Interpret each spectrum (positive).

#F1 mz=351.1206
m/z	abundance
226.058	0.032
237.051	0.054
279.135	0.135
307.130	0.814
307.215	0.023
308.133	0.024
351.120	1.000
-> Ion C19H20NaO5+, likely [M+Na]+ of C19H20O5; structure open. Estimated probability 0.87. Observed at 140 s.
Ranked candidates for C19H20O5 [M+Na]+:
CCCCCC(=O)C1=C2C3=COC(C)=CC3=CC(=O)C2(C)OC1=O (in silico) (9%)
CC1CC(CC2(C)c3c(c4ccccc4oc3=O)OC2C)OC1=O (5%)
something else (86%)
Peaks:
351.120 = C19H20NaO5+ (precursor)
307.130 = C18H20NaO3+ (loss of CO2)
279.135 = C17H20NaO2+ (loss of C2O3)
237.051 = C13H10NaO3+

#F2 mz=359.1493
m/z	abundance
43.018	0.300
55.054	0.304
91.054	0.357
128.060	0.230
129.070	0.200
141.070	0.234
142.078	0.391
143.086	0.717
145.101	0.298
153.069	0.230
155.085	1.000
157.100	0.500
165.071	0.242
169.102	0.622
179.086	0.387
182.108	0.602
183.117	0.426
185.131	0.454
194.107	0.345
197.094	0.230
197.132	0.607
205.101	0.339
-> Ion C20H23O6+, likely [M+H]+ of C20H22O6; structure open. Estimated probability 0.78. Observed at 140 s.
Peaks:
205.101 = C16H13+
197.132 = C15H17+
185.131 = C14H17+
183.117 = C14H15+
182.108 = C14H14+•
179.086 = C14H11+
169.102 = C13H13+
157.100 = C12H13+
155.085 = C12H11+
153.069 = C12H9+
145.101 = C11H13+
143.086 = C11H11+
142.078 = C11H10+•
141.070 = C11H9+
129.070 = C10H9+
91.054 = C7H7+
55.054 = C4H7+
43.018 = C2H3O+

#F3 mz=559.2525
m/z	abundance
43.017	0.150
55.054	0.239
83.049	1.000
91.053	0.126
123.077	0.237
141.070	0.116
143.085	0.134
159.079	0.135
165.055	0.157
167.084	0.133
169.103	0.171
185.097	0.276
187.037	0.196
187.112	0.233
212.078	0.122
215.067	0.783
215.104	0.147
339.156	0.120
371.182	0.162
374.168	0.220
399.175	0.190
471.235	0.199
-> Fragments with one fitting formula: 143.085 C11H11+, 141.070 C11H9+, 91.053 C7H7+, 55.054 C4H7+, 43.017 C2H3O+. Observed at 157 s.

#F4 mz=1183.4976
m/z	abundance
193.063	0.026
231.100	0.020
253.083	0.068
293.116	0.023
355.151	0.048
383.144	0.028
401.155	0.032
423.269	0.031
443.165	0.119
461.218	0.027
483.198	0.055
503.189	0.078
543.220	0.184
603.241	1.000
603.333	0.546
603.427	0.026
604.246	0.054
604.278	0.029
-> Ion formula C58H80NaO24+; adduct and structure open. This ion alone may not settle the call. Much of the strong signal is not assigned to this ion. Observed at 160 s.

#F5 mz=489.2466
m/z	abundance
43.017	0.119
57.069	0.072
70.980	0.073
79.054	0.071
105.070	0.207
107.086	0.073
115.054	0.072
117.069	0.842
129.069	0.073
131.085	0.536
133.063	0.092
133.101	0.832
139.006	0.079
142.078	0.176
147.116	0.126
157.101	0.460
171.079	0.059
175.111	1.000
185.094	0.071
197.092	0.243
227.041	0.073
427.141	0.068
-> Ranked ion formulas (unconfirmed): C25H38NaO8+ (91% of fragment height). Fragments with one fitting formula: 157.101 C12H13+, 147.116 C11H15+, 133.101 C10H13+, 131.085 C10H11+, 129.069 C10H9+, 117.069 C9H9+, 115.054 C9H7+, 107.086 C8H11+, 105.070 C8H9+, 79.054 C6H7+, 57.069 C4H9+, 43.017 C2H3O+. Observed at 160 s.

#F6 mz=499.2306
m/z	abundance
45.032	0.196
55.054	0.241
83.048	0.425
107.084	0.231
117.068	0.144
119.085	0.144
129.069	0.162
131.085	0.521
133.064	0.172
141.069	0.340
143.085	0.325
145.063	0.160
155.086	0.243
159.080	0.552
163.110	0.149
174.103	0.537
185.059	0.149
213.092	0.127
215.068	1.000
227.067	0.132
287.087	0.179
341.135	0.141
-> Fragments with one fitting formula: 155.086 C12H11+, 143.085 C11H11+, 141.069 C11H9+, 131.085 C10H11+, 129.069 C10H9+, 119.085 C9H11+, 55.054 C4H7+. Observed at 164 s.

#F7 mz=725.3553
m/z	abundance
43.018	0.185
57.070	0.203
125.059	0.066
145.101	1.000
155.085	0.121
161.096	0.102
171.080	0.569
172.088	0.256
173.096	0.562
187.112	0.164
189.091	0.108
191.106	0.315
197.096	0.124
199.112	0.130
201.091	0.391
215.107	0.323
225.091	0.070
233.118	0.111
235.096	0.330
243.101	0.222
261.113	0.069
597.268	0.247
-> Ranked ion formulas (unconfirmed): C40H53O12+ (100% of fragment height). Fragments with one fitting formula: 155.085 C12H11+, 145.101 C11H13+, 57.070 C4H9+, 43.018 C2H3O+. Observed at 169 s.

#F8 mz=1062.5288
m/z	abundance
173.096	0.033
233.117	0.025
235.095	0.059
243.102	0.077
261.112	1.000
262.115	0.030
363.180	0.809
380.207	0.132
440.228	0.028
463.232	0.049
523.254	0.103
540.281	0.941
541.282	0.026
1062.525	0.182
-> Ion C54H80NO20+, likely [2M+NH4]+ of C27H38O10; structure open. This ion alone may not settle the call. Estimated probability 0.88. Observed at 170 s.
Peaks:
1062.525 = C54H80NO20+ (precursor)
463.232 = C25H35O8+
380.207 = C20H30NO6+
363.180 = C20H27O6+
261.112 = C15H17O4+
243.102 = C15H15O3+
235.095 = C13H15O4+

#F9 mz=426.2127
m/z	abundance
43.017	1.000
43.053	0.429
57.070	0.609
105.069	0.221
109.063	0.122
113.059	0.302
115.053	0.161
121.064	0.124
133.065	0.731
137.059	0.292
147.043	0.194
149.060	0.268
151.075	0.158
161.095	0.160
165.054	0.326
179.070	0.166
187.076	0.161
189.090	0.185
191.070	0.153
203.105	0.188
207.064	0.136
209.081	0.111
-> Ranked ion formulas (unconfirmed): C21H32NO8+ (91% of fragment height). Top candidate: [M+NH4]+ of C21H28O8. If C21H32NO8+: main product ions: 209.081 C11H13O4+, 207.064 C11H11O4+, 191.070 C11H11O3+, 189.090 C12H13O2+, 187.076 C12H11O2+, 179.070 C10H11O3+, 165.054 C9H9O3+, 161.095 C11H13O+, 151.075 C9H11O2+, 149.060 C9H9O2+, 147.043 C9H7O2+, 137.059 C8H9O2+, 133.065 C9H9O+, 121.064 C8H9O+, 115.053 C9H7+, 113.059 C6H9O2+, 57.070 C4H9+, 43.053 C3H7+, 43.017 C2H3O+. Observed at 178 s.

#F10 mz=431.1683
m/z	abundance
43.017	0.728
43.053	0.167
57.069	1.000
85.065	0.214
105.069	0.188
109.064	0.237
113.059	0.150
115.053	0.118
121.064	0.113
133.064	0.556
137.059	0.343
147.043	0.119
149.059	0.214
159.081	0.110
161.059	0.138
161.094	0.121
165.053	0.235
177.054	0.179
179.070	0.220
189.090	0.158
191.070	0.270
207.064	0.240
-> Best ion formula, uncertain: C21H28NaO8+. Estimated probability 0.55. Observed at 179 s.
Peaks:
207.064 = C11H11O4+
191.070 = C11H11O3+
189.090 = C12H13O2+
179.070 = C10H11O3+
177.054 = C10H9O3+
165.053 = C9H9O3+
161.094 = C9H14NaO+
161.059 = C10H9O2+
159.081 = C11H11O+
149.059 = C9H9O2+
147.043 = C9H7O2+
137.059 = C8H9O2+
133.064 = C9H9O+
121.064 = C8H9O+
115.053 = C9H7+
113.059 = C6H9O2+
109.064 = C7H9O+
105.069 = C8H9+
85.065 = C5H9O+
57.069 = C4H9+
43.053 = C3H7+
43.017 = C2H3O+

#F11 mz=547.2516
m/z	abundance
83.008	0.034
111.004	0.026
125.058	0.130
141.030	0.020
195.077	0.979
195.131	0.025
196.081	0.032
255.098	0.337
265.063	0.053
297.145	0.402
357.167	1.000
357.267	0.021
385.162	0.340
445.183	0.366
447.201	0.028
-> Best ion formula, uncertain: C27H40NaO10+. This scan alone may not settle the call. Estimated probability 0.68. Observed at 182 s.
Peaks:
385.162 = C20H26NaO6+
357.167 = C19H26NaO5+
297.145 = C17H22NaO3+
255.098 = C14H16NaO3+
195.077 = C12H12NaO+
125.058 = C5H10NaO2+

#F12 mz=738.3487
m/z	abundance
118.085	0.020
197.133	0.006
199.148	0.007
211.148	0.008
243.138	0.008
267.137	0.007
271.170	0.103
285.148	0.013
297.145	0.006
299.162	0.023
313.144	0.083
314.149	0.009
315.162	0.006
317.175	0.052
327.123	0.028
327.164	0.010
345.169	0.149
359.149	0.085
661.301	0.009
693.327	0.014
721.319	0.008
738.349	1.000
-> Ranked ion formulas (unconfirmed): C35H57NNaO12S+ (100% of fragment height). Fragments with one fitting formula: 118.085 C5H12NO2+. Observed at 195 s.

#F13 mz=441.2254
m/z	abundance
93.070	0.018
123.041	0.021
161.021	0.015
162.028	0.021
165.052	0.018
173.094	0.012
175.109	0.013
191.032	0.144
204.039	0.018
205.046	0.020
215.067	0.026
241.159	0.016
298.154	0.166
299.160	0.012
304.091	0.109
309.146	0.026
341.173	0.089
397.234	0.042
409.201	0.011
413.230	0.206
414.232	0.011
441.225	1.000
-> Losses from the precursor: CO to 413.230, CO2 to 397.234. Fragments with one fitting formula: 93.070 C7H9+. Observed at 213 s.

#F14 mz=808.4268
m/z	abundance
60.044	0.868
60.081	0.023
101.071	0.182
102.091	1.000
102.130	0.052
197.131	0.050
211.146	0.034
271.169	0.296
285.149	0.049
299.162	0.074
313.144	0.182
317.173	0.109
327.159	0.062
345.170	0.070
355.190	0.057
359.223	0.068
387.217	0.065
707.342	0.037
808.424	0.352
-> Fragments with one fitting formula: 102.091 C5H12NO+, 101.071 C4H9N2O+, 60.044 C2H6NO+. Observed at 221 s.

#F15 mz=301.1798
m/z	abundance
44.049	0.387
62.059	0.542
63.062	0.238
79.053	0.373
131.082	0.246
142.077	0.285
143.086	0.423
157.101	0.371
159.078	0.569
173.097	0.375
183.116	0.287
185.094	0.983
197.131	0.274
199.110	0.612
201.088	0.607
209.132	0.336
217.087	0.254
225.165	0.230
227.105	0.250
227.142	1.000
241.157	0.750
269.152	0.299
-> Ion formula C19H25O3+; adduct and structure open. Observed at 225 s.

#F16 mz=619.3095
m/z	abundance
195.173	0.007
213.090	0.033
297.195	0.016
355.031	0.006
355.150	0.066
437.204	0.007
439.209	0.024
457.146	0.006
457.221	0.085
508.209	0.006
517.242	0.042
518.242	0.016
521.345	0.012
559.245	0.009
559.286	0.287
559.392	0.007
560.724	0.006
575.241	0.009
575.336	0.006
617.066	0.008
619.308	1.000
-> Best ion formula, uncertain: C31H48NaO11+. Estimated probability 0.74. Observed at 227 s.
Ranked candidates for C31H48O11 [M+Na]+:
CCOC1CC2CC(C3(C)C(C)CC(OC(C)=O)C4(COC(C)=O)C3CC(O)C(OC(=O)C(C)CC)C43CO3)OC2O1 (49%)
something else (51%)
Peaks:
619.308 = C31H48NaO11+ (precursor)
559.286 = C29H44NaO9+ (loss of C2H4O2)
457.221 = C24H34NaO7+
439.209 = C24H32NaO6+
355.150 = C19H24NaO5+
213.090 = C14H13O2+

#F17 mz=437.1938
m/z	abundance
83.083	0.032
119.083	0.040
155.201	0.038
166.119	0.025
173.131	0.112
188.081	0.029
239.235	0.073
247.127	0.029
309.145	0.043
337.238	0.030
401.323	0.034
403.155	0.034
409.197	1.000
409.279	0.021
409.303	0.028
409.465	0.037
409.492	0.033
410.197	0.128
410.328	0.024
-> Tentatively Eplerenone, COC(=O)C1CC2=CC(=O)CCC2(C)C23OC2CC2(C)C(CCC24CCC(=O)O4)C13 (C24H30O6, [M+Na]+). This scan alone may not settle the call. Estimated probability 0.52. Observed at 229 s.
Ranked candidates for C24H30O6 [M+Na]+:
Eplerenone, COC(=O)C1CC2=CC(=O)CCC2(C)C23OC2CC2(C)C(CCC24CCC(=O)O4)C13 (52%)
CC(=O)OCC(=O)C1(O)C(C)CC2C3CCC4=CC(=O)C=CC4(C)C3C(=O)CC21C (5%)
something else (43%)
Peaks:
409.197 = C23H30NaO5+ (loss of CO)
309.145 = C18H22NaO3+
173.131 = C13H17+

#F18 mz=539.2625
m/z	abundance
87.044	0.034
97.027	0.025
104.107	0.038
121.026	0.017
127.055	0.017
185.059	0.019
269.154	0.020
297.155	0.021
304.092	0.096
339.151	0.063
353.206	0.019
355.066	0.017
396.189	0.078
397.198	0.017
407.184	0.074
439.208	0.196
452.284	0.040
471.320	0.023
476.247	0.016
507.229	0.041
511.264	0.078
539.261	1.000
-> Fragments with one fitting formula: 127.055 C10H7+, 104.107 C5H14NO+, 87.044 C4H7O2+. Possible markers: 104.107 (choline). Observed at 237 s.

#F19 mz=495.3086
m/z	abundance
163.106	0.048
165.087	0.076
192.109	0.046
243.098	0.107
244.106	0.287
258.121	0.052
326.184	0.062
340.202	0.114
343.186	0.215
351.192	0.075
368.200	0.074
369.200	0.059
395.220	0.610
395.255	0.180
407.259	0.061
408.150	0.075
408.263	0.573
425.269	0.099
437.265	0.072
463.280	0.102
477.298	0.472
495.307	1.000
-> Ranked ion formulas (unconfirmed): C29H44NaO5+ (80% of fragment height). Losses from the precursor: H2O to 477.298, CH4O to 463.280. Observed at 255 s.

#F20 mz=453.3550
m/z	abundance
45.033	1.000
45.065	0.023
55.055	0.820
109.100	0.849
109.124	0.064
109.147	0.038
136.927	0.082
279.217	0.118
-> Fragments with one fitting formula: 55.055 C4H7+, 45.033 C2H5O+. Observed at 261 s.

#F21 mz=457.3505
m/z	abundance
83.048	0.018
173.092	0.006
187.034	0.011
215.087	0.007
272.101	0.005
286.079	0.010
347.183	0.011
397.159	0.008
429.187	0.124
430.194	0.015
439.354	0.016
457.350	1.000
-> Best ion formula, uncertain: C24H50NaO6+. This ion alone may not settle the call. Observed at 269 s.

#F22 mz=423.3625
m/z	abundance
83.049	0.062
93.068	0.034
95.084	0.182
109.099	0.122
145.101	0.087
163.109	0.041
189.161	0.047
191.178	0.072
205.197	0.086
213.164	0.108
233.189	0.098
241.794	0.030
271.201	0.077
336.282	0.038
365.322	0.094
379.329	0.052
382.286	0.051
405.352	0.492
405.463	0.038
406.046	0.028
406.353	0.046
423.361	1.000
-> Ion C30H47O+, likely [M+H]+ of C30H46O; structure open. Estimated probability 0.70. Observed at 277 s.
Peaks:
423.361 = C30H47O+ (precursor)
405.352 = C30H45+ (loss of H2O)
233.189 = C16H25O+
213.164 = C16H21+
191.178 = C14H23+
145.101 = C11H13+
83.049 = C5H7O+

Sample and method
Species: Thapsia garganica
Preparation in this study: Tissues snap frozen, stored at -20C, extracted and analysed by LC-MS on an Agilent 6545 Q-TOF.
Dataset: Thapsia Chemical Defense
